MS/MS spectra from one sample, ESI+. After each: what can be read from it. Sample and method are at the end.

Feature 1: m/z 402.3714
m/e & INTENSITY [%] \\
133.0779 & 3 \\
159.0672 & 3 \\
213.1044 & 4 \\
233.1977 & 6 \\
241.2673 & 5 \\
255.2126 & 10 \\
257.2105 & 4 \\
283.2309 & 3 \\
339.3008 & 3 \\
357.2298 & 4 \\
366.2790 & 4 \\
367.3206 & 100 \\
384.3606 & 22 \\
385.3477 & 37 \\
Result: Ion formula probably C27H48NO+. Retention 49.6 min.

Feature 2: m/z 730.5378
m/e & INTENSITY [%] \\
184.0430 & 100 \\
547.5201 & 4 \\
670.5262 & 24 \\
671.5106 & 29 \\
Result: Ion formula probably C40H77NO8P+. This scan alone may not settle the call. Retention 50.3 min.

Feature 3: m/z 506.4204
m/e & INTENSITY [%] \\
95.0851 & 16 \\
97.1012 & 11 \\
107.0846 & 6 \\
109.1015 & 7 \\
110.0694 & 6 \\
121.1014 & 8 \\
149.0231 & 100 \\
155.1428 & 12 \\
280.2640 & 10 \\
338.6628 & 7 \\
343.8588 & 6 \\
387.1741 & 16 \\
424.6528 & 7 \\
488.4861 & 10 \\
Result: Low-mass fragments fit 155.1428 C10H19O+, 121.1014 C9H13+, 109.1015 C8H13+, 97.1012 C7H13+, 95.0851 C7H11+. Retention 47.7 min.

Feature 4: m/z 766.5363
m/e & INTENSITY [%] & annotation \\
91.0543 & 13 & C7H7+ \\
93.0699 & 11 & C7H9+ \\
95.0856 & 25 & C7H11+ \\
105.0699 & 10 & C8H9+ \\
107.0855 & 8 & C8H11+ \\
109.1012 & 15 & C8H13+ \\
117.0697 & 8 & C9H9+ \\
119.0854 & 13 & C9H11+ \\
121.1011 & 10 & C9H13+ \\
131.0853 & 12 & C10H11+ \\
133.1010 & 10 & C10H13+ \\
184.0730 & 43 & C5H15NO4P+ \\
339.2890 & 36 & C21H39O3+ \\
625.5173 & 100 &  \\
Result: Composition C43H77NO8P+; not identified further. Class: Glycerophospholipids. Retention 52.4 min.

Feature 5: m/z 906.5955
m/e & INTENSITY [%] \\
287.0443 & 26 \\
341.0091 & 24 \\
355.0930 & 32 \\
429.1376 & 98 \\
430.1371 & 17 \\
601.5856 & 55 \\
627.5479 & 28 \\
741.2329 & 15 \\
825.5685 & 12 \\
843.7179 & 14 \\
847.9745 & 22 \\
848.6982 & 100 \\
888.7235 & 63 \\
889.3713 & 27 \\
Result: Ion formula probably C47H87NO13P+. The selected precursor is its M+2 isotope peak. Retention 48.0 min.

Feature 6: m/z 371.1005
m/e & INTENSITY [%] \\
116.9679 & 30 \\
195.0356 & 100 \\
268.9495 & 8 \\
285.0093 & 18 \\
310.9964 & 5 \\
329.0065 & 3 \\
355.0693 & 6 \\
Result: Reads as siloxane background ion. This scan alone may not settle the call. Retention 48.4 min.

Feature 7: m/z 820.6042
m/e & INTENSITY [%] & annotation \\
95.0855 & 6 & C7H11+ \\
97.1012 & 3 &  \\
109.1011 & 5 & C8H13+ \\
135.1169 & 3 &  \\
184.0730 & 17 & C5H15NO4P+ \\
198.9739 & 4 &  \\
265.2524 & 8 & C18H33O+ \\
339.2892 & 11 & C21H39O3+ \\
603.5336 & 100 & C39H71O4+ \\
Result: Ion formula probably C44H87NO10P+. Retention 48.2 min.

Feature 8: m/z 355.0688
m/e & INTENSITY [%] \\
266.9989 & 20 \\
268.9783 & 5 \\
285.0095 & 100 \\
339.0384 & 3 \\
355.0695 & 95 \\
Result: Reads as siloxane background ion. Retention 49.5 min.

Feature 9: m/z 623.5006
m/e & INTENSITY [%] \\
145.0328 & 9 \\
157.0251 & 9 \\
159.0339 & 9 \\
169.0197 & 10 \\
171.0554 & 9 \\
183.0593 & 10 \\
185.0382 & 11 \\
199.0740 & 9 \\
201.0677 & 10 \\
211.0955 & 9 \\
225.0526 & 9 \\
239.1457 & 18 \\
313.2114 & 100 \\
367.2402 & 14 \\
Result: Composition C41H67O4+; not identified further. This scan alone may not settle the call. Some main peaks are unassigned, so the spectrum may be mixed. Retention 51.2 min.

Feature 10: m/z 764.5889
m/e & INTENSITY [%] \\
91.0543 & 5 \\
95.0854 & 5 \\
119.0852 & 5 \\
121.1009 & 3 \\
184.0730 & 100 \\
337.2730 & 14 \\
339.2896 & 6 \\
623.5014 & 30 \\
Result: Low-mass fragments fit 119.0852 C9H11+, 95.0854 C7H11+. Retention 50.3 min.

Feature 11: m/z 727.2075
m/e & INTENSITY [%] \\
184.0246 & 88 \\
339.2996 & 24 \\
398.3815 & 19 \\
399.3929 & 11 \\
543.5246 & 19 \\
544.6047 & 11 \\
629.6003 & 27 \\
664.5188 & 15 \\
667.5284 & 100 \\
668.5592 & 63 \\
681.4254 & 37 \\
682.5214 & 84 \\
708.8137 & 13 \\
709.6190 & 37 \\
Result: Ion formula probably C32H39O19+. Some main peaks are unassigned, so the spectrum may be mixed. Retention 48.1 min.

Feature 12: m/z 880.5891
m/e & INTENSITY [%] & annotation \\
183.9797 & 100 &  \\
552.3486 & 5 &  \\
636.5720 & 13 & C43H74NO2+ \\
793.5493 & 6 &  \\
822.6180 & 55 &  \\
835.6385 & 4 &  \\
862.6361 & 6 &  \\
Result: Ion formula probably C45H87NO13P+. Retention 47.5 min.

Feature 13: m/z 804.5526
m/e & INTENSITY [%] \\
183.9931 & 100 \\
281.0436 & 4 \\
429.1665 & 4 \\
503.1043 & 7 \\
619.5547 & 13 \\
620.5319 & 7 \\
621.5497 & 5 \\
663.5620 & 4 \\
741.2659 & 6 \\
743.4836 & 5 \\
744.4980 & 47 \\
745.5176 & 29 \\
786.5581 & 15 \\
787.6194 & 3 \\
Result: Ion formula probably C46H79NO8P+. Retention 48.7 min.

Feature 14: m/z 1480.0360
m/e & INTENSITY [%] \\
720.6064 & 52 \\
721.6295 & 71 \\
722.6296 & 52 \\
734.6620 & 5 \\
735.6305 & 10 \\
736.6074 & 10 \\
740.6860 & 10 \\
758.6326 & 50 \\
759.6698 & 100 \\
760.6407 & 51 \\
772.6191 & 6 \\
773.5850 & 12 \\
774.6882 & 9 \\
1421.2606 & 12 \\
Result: Ion formula probably C82H149N2O16P2+. Another ion of the same compound would help confirm this. Some main peaks are unassigned, so the spectrum may be mixed. Retention 52.2 min.

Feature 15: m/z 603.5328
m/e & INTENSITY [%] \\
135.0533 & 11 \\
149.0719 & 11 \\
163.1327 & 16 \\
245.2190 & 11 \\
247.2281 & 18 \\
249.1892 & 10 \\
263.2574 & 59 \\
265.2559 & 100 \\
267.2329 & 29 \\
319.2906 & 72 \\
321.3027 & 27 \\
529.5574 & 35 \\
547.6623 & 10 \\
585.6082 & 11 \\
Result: Ion formula probably C39H71O4+. Retention 47.7 min.

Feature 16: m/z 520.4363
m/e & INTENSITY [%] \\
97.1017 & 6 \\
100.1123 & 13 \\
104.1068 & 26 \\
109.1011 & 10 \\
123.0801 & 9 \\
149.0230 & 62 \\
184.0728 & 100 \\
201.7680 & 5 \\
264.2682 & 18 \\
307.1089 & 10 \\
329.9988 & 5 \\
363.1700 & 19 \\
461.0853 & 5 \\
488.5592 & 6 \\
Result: Low-mass fragments fit 109.1011 C8H13+, 104.1068 C5H14NO+, 100.1123 C6H14N+, 97.1017 C7H13+. Retention 47.9 min.

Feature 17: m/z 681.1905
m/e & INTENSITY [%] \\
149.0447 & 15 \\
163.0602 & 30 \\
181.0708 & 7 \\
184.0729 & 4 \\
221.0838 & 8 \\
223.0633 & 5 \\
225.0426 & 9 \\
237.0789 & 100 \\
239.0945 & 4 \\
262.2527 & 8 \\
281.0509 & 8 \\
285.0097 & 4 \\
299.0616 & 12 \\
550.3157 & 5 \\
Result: Tentative formulas, best first: C33H33N2O14+ (score 0.21, explains 90%). Retention 47.4 min.

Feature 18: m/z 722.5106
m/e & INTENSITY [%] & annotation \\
183.9851 & 6 &  \\
359.2380 & 31 & C26H31O+ \\
362.2501 & 6 &  \\
364.2192 & 100 &  \\
364.8528 & 4 &  \\
704.5557 & 20 &  \\
Result: Composition C41H73NO7P+; not identified further. Class: Glycerophospholipids. This scan alone may not settle the call. Retention 51.7 min.

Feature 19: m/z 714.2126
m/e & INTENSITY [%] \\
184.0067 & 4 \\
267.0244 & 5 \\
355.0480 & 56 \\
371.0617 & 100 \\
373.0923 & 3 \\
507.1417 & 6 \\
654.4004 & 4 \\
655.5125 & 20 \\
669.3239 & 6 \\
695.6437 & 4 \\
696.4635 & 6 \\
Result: Tentative formulas, best first: C33H36N3O15+ (score 0.14, explains 54%). Retention 48.0 min.

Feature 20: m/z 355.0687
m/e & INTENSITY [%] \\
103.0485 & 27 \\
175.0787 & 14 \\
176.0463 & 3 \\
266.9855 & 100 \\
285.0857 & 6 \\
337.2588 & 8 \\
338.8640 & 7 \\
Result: Reads as siloxane background ion. This scan alone may not settle the call. Retention 52.3 min.

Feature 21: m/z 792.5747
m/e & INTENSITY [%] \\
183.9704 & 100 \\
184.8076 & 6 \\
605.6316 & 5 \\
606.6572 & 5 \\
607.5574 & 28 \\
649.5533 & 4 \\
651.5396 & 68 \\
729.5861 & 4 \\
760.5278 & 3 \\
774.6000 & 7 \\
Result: Ion formula probably C42H83NO10P+. Some main peaks are unassigned, so the spectrum may be mixed. Retention 48.9 min.

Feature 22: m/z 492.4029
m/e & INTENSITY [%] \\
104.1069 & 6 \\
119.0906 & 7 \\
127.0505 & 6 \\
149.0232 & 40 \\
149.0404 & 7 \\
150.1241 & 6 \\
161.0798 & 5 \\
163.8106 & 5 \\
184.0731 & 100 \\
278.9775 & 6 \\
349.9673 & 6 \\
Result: Low-mass fragments fit 150.1241 C5H16N3O2+, 127.0505 C5H7N2O2+, 104.1069 C5H14NO+. Retention 51.8 min.

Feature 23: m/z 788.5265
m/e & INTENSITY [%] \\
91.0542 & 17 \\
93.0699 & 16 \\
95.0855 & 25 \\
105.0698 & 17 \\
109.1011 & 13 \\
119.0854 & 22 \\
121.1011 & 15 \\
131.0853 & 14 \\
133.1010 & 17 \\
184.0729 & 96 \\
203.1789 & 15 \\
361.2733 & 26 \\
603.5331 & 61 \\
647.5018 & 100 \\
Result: Low-mass fragments fit 133.1010 C10H13+, 131.0853 C10H11+, 121.1011 C9H13+, 119.0854 C9H11+, 109.1011 C8H13+, 105.0698 C8H9+, 95.0855 C7H11+, 93.0699 C7H9+, 91.0542 C7H7+. Retention 48.8 min.

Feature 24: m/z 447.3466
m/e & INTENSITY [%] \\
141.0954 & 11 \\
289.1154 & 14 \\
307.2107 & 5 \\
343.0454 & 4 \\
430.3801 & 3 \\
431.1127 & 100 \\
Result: Ion formula probably C28H47O4+. This scan alone may not settle the call. Some main peaks are unassigned, so the spectrum may be mixed. Retention 47.9 min.

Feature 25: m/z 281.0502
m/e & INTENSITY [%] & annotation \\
254.9626 & 1 &  \\
265.0197 & 14 & C12H10ClN2OS+ \\
266.9990 & 3 &  \\
281.0512 & 100 & C13H14ClN2OS+ precursor \\
Result: Ion formula probably C13H14ClN2OS+. Retention 49.4 min.

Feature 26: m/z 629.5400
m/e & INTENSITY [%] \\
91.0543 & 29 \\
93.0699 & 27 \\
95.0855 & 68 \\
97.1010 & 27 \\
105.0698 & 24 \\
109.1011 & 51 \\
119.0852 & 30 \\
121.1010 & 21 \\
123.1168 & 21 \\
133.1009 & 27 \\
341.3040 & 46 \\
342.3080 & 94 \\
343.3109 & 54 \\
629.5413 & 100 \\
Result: Low-mass fragments fit 133.1009 C10H13+, 123.1168 C9H15+, 121.1010 C9H13+, 119.0852 C9H11+, 109.1011 C8H13+, 105.0698 C8H9+, 97.1010 C7H13+, 95.0855 C7H11+, 93.0699 C7H9+, 91.0543 C7H7+. Retention 48.1 min.

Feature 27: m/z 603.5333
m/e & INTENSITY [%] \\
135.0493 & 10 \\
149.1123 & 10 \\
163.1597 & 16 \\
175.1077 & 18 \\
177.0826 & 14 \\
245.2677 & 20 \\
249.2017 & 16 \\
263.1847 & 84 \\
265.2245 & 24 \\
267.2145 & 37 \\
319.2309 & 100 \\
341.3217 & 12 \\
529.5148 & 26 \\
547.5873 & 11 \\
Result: Composition C39H71O4+; not identified further. This scan alone may not settle the call. Retention 48.7 min.

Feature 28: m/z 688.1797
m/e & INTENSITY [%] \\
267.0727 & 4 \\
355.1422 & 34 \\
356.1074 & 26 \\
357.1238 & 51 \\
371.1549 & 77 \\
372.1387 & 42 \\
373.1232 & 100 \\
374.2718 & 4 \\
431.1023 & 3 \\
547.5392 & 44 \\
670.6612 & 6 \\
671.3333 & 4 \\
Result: Tentative formulas, best first: C31H36N3O11P2+ (score 0.14, explains 82%). Retention 48.1 min.

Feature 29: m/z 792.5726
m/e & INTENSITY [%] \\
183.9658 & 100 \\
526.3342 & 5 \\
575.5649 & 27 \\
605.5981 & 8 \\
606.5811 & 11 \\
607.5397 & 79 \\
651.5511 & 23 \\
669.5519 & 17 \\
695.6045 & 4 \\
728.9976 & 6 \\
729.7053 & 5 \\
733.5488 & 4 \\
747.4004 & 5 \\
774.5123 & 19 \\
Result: Ion formula probably C42H83NO10P+. Retention 47.8 min.

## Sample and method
Organism or sample type: Mus musculus
MS platform: LTQ Orbitrap Velos Pro
Preparation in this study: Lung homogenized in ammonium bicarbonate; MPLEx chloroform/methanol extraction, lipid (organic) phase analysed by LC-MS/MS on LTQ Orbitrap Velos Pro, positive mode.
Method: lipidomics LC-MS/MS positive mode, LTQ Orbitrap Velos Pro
Material: lung
Time: 7 days
Title: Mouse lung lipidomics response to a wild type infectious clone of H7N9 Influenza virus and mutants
